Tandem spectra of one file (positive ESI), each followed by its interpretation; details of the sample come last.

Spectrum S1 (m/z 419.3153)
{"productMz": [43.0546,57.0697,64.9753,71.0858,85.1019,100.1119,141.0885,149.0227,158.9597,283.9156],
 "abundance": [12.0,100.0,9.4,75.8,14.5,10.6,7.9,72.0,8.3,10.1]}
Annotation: Best ion formula, uncertain: C26H43O4+. The call may need more than this one scan.
Peak formulas, by exact mass: 43.0546 = C3H7+ | 57.0697 = C4H9+ | 71.0858 = C5H11+ | 85.1019 = C6H13+ | 149.0227 = C8H5O3+

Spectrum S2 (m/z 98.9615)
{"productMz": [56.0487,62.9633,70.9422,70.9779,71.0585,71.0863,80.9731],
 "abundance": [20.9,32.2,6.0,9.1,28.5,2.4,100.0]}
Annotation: Likely inorganic or metal-containing ion.

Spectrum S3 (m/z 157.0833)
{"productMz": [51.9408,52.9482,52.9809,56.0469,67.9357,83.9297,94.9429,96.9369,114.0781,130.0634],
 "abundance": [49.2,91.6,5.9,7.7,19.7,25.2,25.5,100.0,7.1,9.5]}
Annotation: Likely inorganic or metal-containing ion.

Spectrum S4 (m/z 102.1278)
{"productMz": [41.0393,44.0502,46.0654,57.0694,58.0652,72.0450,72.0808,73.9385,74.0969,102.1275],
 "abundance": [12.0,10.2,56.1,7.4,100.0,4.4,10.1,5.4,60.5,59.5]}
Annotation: [M+H]+ of C6H15N, probably Triethylamine, CCN(CC)CC. Class: Organonitrogen compounds.
Structure candidates for C6H15N [M+H]+, most likely first: Triethylamine, CCN(CC)CC 0.80 | none of these 0.20
Peak formulas, by exact mass: 41.0393 = C3H5+ | 44.0502 = C2H6N+ | 46.0654 = C2H8N+ | 57.0694 = C4H9+ | 58.0652 = C3H8N+ | 72.0808 = C4H10N+ | 74.0969 = C4H12N+ | 102.1275 = C6H16N+ (precursor)

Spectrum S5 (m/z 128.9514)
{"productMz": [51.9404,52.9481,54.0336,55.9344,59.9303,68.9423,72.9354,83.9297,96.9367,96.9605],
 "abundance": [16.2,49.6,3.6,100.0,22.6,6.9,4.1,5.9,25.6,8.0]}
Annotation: Likely inorganic or metal-containing ion.

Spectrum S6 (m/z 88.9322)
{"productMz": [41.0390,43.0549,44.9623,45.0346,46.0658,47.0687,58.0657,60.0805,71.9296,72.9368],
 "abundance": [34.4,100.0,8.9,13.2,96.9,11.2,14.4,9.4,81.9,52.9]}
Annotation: Reads as iron adduct ion (FeHO2+).

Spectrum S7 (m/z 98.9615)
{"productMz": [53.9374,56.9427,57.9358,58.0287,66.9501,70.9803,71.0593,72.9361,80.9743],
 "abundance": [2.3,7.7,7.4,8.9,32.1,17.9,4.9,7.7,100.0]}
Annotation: Likely inorganic or metal-containing ion.

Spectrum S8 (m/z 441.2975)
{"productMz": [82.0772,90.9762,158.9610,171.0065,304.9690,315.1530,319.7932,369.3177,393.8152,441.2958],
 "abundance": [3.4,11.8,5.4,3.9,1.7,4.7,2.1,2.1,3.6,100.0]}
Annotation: Best ion formula, uncertain: C26H42NaO4+.

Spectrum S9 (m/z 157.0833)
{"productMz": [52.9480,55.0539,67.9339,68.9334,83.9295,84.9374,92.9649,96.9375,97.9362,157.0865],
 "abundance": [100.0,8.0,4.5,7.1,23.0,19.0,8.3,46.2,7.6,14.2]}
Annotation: Likely inorganic or metal-containing ion.

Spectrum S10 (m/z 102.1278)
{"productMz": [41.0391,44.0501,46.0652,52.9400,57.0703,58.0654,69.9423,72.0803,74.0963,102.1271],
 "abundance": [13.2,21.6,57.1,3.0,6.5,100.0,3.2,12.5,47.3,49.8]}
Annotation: [M+H]+ of C6H15N, probably Triethylamine, CCN(CC)CC. Class: Organonitrogen compounds.
Structure candidates for C6H15N [M+H]+, most likely first: Triethylamine, CCN(CC)CC 0.80 | none of these 0.20
Peak formulas, by exact mass: 41.0391 = C3H5+ | 44.0501 = C2H6N+ | 46.0652 = C2H8N+ | 57.0703 = C4H9+ | 58.0654 = C3H8N+ | 72.0803 = C4H10N+ | 74.0963 = C4H12N+ | 102.1271 = C6H16N+ (precursor)

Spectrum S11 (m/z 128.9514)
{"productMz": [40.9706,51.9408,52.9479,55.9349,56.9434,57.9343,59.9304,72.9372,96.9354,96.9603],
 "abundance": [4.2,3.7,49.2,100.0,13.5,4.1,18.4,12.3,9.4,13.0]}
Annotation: Likely inorganic or metal-containing ion.

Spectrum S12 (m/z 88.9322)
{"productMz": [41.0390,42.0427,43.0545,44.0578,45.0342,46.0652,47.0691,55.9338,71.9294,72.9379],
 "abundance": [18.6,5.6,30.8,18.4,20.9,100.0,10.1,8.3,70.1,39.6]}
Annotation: Reads as iron adduct ion (FeHO2+).

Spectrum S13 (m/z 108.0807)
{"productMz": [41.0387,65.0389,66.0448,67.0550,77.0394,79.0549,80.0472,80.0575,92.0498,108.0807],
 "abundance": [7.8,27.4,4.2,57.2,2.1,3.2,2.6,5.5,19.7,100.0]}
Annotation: Best ion formula, uncertain: C7H10N+. The call may need more than this one scan.
Peak formulas, by exact mass: 41.0387 = C3H5+ | 65.0389 = C5H5+ | 67.0550 = C5H7+ | 79.0549 = C6H7+ | 92.0498 = C6H6N+ | 108.0807 = C7H10N+ (precursor)

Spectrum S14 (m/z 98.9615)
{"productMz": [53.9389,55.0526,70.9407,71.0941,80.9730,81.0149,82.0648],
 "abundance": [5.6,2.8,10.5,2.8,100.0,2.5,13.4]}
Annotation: Likely inorganic or metal-containing ion.

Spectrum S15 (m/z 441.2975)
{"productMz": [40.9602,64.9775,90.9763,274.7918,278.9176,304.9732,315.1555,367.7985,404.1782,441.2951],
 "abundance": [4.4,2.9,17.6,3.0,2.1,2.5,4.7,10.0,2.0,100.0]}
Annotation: Best ion formula, uncertain: C26H42NaO4+. The call may need more than this one scan.

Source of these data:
Sample origin: Homo sapiens
Acquired on: 6545 Q-TOF LC/MS
Study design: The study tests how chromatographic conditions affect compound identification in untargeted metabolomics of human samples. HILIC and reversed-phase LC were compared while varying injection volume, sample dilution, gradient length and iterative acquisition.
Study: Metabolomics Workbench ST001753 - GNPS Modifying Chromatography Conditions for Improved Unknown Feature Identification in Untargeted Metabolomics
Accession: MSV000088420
